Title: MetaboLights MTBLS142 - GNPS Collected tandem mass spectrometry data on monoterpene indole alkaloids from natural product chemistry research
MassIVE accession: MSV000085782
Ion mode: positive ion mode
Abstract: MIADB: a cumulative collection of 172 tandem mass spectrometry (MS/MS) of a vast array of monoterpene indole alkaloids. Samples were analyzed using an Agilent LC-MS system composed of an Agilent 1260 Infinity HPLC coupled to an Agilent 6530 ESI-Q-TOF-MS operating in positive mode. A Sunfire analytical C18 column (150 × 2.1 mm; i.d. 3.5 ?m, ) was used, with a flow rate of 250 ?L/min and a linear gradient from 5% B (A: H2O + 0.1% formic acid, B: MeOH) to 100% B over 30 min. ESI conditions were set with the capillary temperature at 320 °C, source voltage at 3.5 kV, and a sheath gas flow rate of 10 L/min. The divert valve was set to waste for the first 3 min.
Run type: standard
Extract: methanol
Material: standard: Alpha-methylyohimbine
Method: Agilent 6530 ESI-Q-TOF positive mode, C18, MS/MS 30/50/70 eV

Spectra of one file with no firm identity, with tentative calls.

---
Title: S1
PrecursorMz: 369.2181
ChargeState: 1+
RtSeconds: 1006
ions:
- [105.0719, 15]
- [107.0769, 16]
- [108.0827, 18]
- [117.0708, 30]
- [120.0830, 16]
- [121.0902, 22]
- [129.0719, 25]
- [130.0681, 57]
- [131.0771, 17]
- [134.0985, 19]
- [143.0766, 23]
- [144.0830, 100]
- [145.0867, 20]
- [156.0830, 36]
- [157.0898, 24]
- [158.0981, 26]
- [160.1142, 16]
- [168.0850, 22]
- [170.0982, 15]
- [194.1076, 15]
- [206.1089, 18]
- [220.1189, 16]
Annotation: Ion C22H29N2O3+, likely [M+H]+ of C22H28N2O3; structure open. Much of the strong signal is not assigned to this ion.

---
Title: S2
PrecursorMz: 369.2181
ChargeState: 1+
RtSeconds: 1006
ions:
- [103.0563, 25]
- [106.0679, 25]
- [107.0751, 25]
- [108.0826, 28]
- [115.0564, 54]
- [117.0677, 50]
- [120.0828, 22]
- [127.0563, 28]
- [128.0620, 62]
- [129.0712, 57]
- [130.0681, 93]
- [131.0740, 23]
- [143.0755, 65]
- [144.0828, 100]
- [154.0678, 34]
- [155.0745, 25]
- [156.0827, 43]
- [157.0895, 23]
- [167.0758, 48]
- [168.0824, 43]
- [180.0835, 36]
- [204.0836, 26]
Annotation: Ion C22H29N2O3+, likely [M+H]+ of C22H28N2O3; structure open. Much of the strong signal is not assigned to this ion.
